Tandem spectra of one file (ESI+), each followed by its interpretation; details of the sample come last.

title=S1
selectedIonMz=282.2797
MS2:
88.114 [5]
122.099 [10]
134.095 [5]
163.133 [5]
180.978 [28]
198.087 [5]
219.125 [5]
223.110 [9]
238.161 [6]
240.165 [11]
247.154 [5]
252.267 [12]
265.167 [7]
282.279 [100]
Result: Composition C18H36NO+; not identified further. This scan alone may not settle the call. Retention 117 s.

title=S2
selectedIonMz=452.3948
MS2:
88.112 [3]
89.058 [2]
102.130 [3]
133.086 [14]
239.146 [19]
239.156 [5]
271.934 [5]
399.314 [5]
417.331 [2]
417.340 [5]
435.369 [100] <C24H51O6+ (NH3 lost)>
452.394 [86] <C24H54NO6+ (precursor)>
Result: [M+NH4]+ of C24H50O6; a weak lead is CCCCCCCCCCCCCCOCCOCCOCCOCCOCCO or something close to it. This scan alone may not settle the call. Retention 156 s.
Structure candidates for C24H50O6 [M+NH4]+, most likely first: CCCCCCCCCCCCCCOCCOCCOCCOCCOCCO: 59%; other: 41%

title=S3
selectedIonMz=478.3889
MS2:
88.113 [93] <C5H14N+>
355.228 [2]
377.192 [2]
395.239 [3]
418.189 [4]
461.181 [2]
478.389 [100] <C29H52NO4+ (precursor)>
Result: Composition C29H52NO4+; not identified further. This scan alone may not settle the call. Retention 142 s.

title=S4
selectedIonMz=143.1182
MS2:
59.063 [22]
60.047 [1]
60.052 [1]
83.000 [3]
83.018 [1]
84.082 [19]
96.077 [5]
101.035 [3]
101.108 [39] <C5H13N2+ (C2H2O lost)>
101.128 [2]
102.093 [12] <C5H12NO+ (C2H3N lost)>
102.131 [2]
125.106 [5]
143.117 [100] <C7H15N2O+ (precursor)>
Result: Tentative composition C7H15N2O+. The call may need more than this one scan. Retention 142 s.

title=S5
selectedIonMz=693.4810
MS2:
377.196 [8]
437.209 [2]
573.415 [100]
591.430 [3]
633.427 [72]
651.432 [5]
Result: Formula candidates: C38H71NaO7P+ 0.08. Retention 131 s.

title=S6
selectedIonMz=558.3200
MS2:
417.300 [100] <C26H41O4+ (C2H8NO4P lost)>
445.194 [2]
462.991 [4]
473.258 [3]
475.026 [3]
497.194 [2]
558.320 [62] <C28H49NO8P+ (precursor)>
Result: Tentative composition C28H49NO8P+. This scan alone may not settle the call. Retention 115 s.

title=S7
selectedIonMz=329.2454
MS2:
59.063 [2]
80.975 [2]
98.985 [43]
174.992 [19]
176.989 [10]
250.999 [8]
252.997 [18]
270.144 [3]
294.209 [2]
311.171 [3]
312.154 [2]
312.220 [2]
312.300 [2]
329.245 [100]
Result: Tentative composition C20H34NaO2+. Another ion of the same compound would help confirm this. Retention 129 s.

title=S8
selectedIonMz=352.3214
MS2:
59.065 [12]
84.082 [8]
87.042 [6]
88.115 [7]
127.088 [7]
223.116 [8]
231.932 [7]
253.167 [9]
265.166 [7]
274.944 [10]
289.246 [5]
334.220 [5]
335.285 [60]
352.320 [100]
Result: By mass alone: 84.082 C5H10N+. Retention 143 s.

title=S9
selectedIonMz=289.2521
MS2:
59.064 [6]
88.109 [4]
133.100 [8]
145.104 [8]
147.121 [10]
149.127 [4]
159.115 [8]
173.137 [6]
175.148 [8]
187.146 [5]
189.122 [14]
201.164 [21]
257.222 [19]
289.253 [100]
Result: Ion C20H33O+, likely [M+H]+ of C20H32O; structure open. Retention 143 s.

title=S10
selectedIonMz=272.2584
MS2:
86.061 [5] <C4H8NO+ (C12H26O lost)>
88.113 [5] <C5H14N+ (C11H20O2 lost)>
100.077 [3]
102.129 [2]
121.100 [3]
159.124 [3]
219.204 [4]
237.223 [9] <C16H29O+ (H2O + NH3 lost)>
254.203 [3]
254.248 [100] <C16H32NO+ (H2O lost)>
255.135 [3]
255.165 [2]
255.228 [16]
272.258 [79] <C16H34NO2+ (precursor)>
Result: Tentative composition C16H34NO2+. Another ion of the same compound would help confirm this. Retention 111 s.

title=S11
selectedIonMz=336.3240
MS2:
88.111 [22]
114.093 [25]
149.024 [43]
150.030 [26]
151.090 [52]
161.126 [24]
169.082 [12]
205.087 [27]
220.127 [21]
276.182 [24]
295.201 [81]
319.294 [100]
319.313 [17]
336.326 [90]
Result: Tentative composition C22H42NO+. This scan alone may not settle the call. Retention 155 s.

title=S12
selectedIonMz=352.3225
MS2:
59.061 [3]
81.072 [7]
88.111 [5] <C5H14N+>
95.086 [8] <C7H11+>
109.101 [6] <C8H13+>
119.093 [3]
127.090 [3]
137.134 [5]
225.112 [4]
279.098 [4]
317.285 [6] <C22H37O+ (H2O + NH3 lost)>
335.294 [43] <C22H39O2+ (NH3 lost)>
337.156 [25]
352.321 [100] <C22H42NO2+ (precursor)>
Result: Tentative composition C22H42NO2+. This scan alone may not settle the call. Retention 119 s.

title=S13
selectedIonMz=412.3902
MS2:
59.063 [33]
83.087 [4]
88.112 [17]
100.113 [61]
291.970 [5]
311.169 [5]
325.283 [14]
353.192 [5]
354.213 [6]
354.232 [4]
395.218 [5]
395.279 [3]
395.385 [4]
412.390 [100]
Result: By mass alone: 100.113 C6H14N+, 88.112 C5H14N+. Retention 118 s.

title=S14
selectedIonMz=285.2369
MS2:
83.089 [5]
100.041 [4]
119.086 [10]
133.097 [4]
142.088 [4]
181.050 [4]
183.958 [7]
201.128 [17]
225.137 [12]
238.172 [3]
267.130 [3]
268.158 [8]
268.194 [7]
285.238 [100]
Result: Unknown. Retention 132 s.

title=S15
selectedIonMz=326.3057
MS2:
62.063 [7]
88.113 [32] <C5H14N+>
102.093 [3]
209.171 [5]
225.093 [4]
238.153 [3]
239.149 [5]
266.143 [2]
284.163 [3]
308.295 [9] <C20H38NO+ (H2O lost)>
309.169 [3]
309.232 [7]
309.279 [9] <C20H37O2+ (NH3 lost)>
326.304 [100] <C20H40NO2+ (precursor)>
Result: Ion C20H40NO2+, likely [M+H]+ of C20H39NO2; structure open. Retention 150 s.

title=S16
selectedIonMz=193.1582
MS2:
69.071 [4] <C5H9+ (C8H12O lost)>
79.059 [6]
81.073 [5]
93.072 [7]
95.050 [9] <C6H7O+ (C7H14 lost)>
109.064 [34] <C7H9O+ (C6H12 lost)>
109.103 [4]
119.085 [11] <C9H11+ (C4H10O lost)>
121.101 [8] <C9H13+ (C4H8O lost)>
135.118 [8] <C10H15+ (C3H6O lost)>
147.118 [4] <C11H15+ (C2H6O lost)>
151.051 [7]
175.142 [13]
193.158 [100] <C13H21O+ (precursor)>
Result: Ion C13H21O+, likely [M+H]+ of C13H20O; structure open. Retention 155 s.
Structure candidates for C13H20O [M+H]+, most likely first: pseudoionone, CC(=O)C=CC=C(C)CCC=C(C)C: 22%; 6,8-Nonadien-2-one, 6-methyl-5-(1-methylethylidene)-, C=CC=C(C)C(CCC(C)=O)=C(C)C: 12%; Cycloionone, CC1=CC=C2C(C)(C)CCCC2(C)O1: 9%; other: 57%

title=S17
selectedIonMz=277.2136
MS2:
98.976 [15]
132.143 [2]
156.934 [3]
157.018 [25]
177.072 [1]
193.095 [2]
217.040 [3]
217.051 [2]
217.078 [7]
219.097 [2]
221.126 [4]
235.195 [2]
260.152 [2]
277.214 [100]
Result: Composition C16H30NaO2+; not identified further. Another ion of the same compound would help confirm this. Retention 130 s.

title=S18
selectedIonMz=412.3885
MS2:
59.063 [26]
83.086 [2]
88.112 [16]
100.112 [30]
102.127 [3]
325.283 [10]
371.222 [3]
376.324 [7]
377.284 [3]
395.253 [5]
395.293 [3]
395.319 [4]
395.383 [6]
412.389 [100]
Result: By mass alone: 102.127 C6H16N+, 100.112 C6H14N+, 88.112 C5H14N+, 83.086 C6H11+. Retention 152 s.

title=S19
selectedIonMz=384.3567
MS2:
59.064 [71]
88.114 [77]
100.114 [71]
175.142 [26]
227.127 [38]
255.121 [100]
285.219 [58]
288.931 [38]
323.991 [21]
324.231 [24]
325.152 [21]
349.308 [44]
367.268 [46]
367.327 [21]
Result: Unknown. Retention 151 s.

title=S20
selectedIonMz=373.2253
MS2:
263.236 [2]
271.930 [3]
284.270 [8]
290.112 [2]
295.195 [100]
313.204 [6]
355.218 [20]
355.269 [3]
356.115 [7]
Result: Formula candidates: C19H34ClN2O3+ 0.11. Precursor loses H2O to 355.218. Retention 132 s.

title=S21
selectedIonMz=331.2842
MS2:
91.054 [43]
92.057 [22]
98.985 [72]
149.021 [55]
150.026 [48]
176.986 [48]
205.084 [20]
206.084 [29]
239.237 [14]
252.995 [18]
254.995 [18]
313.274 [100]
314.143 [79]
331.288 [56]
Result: Precursor loses H2O to 313.274. By mass alone: 91.054 C7H7+. Commonly read as 91.054 (benzyl or tropylium), though other structures fit. Retention 153 s.

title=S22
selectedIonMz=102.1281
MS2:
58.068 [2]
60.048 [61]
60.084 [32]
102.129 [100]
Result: Tentative composition C6H16N+. Retention 152 s.

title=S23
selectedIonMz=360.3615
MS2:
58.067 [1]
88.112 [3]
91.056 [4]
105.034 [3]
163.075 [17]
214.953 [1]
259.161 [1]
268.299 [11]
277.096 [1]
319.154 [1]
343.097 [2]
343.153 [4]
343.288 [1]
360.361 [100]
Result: Composition C25H46N+; not identified further. Retention 154 s.

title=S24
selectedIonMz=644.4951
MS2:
133.085 [4]
177.112 [2] <C8H17O4+>
221.140 [2]
313.271 [1]
371.223 [2]
459.279 [18] <C20H43O11+ (C12H27N lost)>
503.379 [1]
521.273 [2]
541.229 [3]
546.349 [3]
557.186 [2]
584.263 [1]
626.368 [3]
644.494 [100] <C32H70NO11+ (precursor)>
Result: [M+NH4]+ of C32H66O11; a weak lead is CCCCCCCCCCCCOCCOCCOCCOCCOCCOCCOCCOCCOCCOCCO or something close to it. Retention 147 s.
Structure candidates for C32H66O11 [M+NH4]+, most likely first: CCCCCCCCCCCCOCCOCCOCCOCCOCCOCCOCCOCCOCCOCCO: 40%; CC(C)CC(C)CC(CC(C)C)OCCOCCOCCOCCOCCOCCOCCOCCOCCOCCO: 4%; CCCCCCOCCOCCOCCOCCOCCOCCOCCOCCOCCOCCOCCCCCC: 3%; other: 53%

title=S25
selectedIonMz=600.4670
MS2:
89.060 [2] <C4H9O2+>
133.084 [2]
133.090 [1]
135.063 [1]
177.108 [2]
184.071 [3]
215.123 [1]
311.288 [3]
328.997 [2]
415.251 [25] <C18H39O10+ (C12H27N lost)>
583.352 [2]
583.438 [2] <C30H63O10+ (NH3 lost)>
583.468 [2]
600.472 [100] <C30H66NO10+ (precursor)>
Result: [M+NH4]+ of C30H62O10; a weak lead is Polidocanol, CCCCCCCCCCCCOCCOCCOCCOCCOCCOCCOCCOCCOCCO or something close to it. Retention 144 s.
Structure candidates for C30H62O10 [M+NH4]+, most likely first: Polidocanol, CCCCCCCCCCCCOCCOCCOCCOCCOCCOCCOCCOCCOCCO: 64%; CCCCCCOCCOCCOCCOCCOCCOCCOCCOCCOCCOCCCCCC: 4%; other: 32%

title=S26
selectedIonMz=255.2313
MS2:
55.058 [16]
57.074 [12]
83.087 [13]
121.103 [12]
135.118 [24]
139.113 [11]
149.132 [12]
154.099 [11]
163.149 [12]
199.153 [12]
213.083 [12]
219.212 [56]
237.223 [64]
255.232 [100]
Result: Composition C16H31O2+; not identified further. Retention 129 s.

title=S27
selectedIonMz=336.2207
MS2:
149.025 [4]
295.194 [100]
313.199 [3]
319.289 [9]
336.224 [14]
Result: Formula candidates: C16H34NO4S+ 0.09. Retention 135 s.

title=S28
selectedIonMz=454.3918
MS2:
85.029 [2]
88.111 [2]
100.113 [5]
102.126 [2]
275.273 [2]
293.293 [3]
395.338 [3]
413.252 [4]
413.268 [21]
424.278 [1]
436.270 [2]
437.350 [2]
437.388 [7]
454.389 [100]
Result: By mass alone: 88.111 C5H14N+, 85.029 C4H5O2+. Retention 156 s.

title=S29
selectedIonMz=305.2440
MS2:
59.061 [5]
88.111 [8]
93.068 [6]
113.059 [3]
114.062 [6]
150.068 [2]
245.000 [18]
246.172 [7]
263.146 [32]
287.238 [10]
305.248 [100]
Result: Tentative composition C18H34NaO2+. Another ion of the same compound would help confirm this. Retention 145 s.

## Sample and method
Source: Mus musculus
Genotype: db/m
Health: control
Material: retina
Enos background: +/+
Data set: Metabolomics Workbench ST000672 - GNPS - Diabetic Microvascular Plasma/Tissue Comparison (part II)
Tags: Metabolomics Workbench, ST000672, MS analysis
MassIVE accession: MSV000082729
